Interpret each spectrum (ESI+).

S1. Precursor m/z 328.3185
328.320:100[C20H42NO2+ precursor] 311.293:69[C20H39O2+ loss of NH3] 310.309:56[C20H40NO+ loss of H2O] 268.298:5[C18H38N+ loss of C2H4O2] 267.267:9[C18H35O+ loss of C2H7NO] 212.236:4[C14H30N+ loss of C6H12O2] 123.116:5[C9H15+] 109.100:6[C8H13+] 97.100:5[C7H13+] 95.085:9[C7H11+]
Interpretation: Tentatively NAE 18:0, CCCCCCCCCCCCCCCCCC(=O)NCCO or a related isomer (C20H41NO2, [M+H]+). Class: Organonitrogen compounds. It comes off at 26.4 min.
Candidates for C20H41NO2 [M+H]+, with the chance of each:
  NAE 18:0, CCCCCCCCCCCCCCCCCC(=O)NCCO: 0.69
  none of these: 0.31

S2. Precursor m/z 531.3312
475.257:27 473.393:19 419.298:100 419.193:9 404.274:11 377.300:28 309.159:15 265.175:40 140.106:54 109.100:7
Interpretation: Small ions: 140.106 C8H14NO+, 109.100 C8H13+. No confident formula. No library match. It comes off at 26.5 min.

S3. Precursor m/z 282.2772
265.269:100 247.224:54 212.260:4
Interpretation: The ion is C18H36NO+. This scan alone may not settle the call. Some main peaks are unassigned, so the spectrum may be mixed. It comes off at 26.6 min.

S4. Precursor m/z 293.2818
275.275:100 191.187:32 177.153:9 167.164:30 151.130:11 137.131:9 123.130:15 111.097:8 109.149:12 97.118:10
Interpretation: The ion is C20H37O+. This scan alone may not settle the call. It comes off at 26.7 min.

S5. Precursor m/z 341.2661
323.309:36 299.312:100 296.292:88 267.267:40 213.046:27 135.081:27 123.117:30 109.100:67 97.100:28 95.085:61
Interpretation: Ion formula probably C20H37O4+. Another ion of the same compound would help confirm this. It comes off at 26.8 min.

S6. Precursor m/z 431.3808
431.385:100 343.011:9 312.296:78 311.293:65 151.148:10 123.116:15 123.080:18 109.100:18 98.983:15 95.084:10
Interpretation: Small ions: 151.148 C11H19+, 123.116 C9H15+, 123.080 C8H11O+, 109.100 C8H13+, 95.084 C7H11+. No confident formula. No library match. It comes off at 26.8 min.

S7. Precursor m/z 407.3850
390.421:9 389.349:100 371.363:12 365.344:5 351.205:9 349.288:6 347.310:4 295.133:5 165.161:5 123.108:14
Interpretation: Ion formula probably C27H51O2+. This scan alone may not settle the call. Some main peaks are unassigned, so the spectrum may be mixed. It comes off at 27.0 min.

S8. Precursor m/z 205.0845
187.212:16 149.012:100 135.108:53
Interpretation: Ion formula probably C12H13O3+. Some main peaks are unassigned, so the spectrum may be mixed. It comes off at 27.0 min.

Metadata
Species: Homo sapiens
Instrument: LTQ Orbitrap Velos
Study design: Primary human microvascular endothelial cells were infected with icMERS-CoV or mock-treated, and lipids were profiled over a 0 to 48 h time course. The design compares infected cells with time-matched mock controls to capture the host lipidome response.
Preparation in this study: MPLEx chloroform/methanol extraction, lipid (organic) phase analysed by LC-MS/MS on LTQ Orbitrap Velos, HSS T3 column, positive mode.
Treatment: mock infection
Material: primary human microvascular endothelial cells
Time: 24 h
Extract: MPLEx chloroform phase (lipids)
Method: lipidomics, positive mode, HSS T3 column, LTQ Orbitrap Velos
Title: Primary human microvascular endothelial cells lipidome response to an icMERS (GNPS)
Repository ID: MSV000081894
